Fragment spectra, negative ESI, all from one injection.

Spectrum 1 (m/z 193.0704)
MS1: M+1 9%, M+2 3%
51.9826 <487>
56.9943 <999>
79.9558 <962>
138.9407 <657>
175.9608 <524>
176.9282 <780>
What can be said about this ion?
The ion is C7H13O6-. A better scan would help confirm this. Much of the strong signal is not assigned to this ion. Retention time: 4.2 min. Energy setting: 35.

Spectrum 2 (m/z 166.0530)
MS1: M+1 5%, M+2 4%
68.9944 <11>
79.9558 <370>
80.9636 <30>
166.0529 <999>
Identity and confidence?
Likely inorganic or metal-containing ion. A better scan would help confirm this. Retention time: 4.2 min. Energy setting: 35.

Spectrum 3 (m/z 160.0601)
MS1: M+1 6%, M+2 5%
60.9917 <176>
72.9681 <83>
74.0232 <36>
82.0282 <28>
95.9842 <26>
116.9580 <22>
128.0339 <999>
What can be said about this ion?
The ion is C6H10NO4-. A better scan would help confirm this. Retention time: 4.2 min. Energy setting: 35.

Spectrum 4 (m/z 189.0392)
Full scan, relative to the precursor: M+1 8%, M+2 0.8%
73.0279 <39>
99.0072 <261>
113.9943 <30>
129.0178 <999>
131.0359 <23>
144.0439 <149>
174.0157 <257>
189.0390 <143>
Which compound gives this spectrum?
Best ion formula, uncertain: C7H9O6-. A better scan would help confirm this. Much of the strong signal is not assigned to this ion. Retention time: 4.3 min. Energy setting: 35.

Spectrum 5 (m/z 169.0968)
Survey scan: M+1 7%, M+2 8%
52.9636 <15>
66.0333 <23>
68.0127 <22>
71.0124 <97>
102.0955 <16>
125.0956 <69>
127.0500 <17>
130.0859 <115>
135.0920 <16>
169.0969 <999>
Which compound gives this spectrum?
Best ion formula, uncertain: C8H13N2O2-. This spectrum alone may not be enough to confirm it. Retention time: 4.4 min. Energy setting: 35.

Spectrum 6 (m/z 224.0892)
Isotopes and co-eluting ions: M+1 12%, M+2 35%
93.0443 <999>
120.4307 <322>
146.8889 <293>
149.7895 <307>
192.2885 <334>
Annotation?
Best ion formula, uncertain: C9H15NNaO4-. Another ion of the same compound would help confirm this. Much of the strong signal is not assigned to this ion. Retention time: 4.5 min. Energy setting: 35.

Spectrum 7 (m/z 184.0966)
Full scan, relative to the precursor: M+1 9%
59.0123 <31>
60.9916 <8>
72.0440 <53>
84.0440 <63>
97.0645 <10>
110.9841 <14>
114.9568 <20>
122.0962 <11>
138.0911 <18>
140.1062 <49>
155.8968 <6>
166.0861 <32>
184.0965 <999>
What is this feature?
Precursor loses H2O to 166.0861, CH2O2 to 138.0911. No formula scored well. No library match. Retention time: 4.5 min. Energy setting: 35.

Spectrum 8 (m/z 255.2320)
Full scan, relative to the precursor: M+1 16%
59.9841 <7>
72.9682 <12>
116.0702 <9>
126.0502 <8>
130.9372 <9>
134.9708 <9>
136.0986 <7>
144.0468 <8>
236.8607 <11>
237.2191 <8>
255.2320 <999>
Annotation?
Best ion formula, uncertain: C16H31O2-. Retention time: 4.6 min. Energy setting: 35.

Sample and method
Organism or sample type: Mus musculus
Acquired on: Thermo Q Exactive Orbitrap
Study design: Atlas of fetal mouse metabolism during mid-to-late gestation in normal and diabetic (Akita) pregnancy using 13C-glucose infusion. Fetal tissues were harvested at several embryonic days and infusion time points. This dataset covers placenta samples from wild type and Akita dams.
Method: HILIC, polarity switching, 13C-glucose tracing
Genotype: Akita (diabetic dam)
Material: placenta
Run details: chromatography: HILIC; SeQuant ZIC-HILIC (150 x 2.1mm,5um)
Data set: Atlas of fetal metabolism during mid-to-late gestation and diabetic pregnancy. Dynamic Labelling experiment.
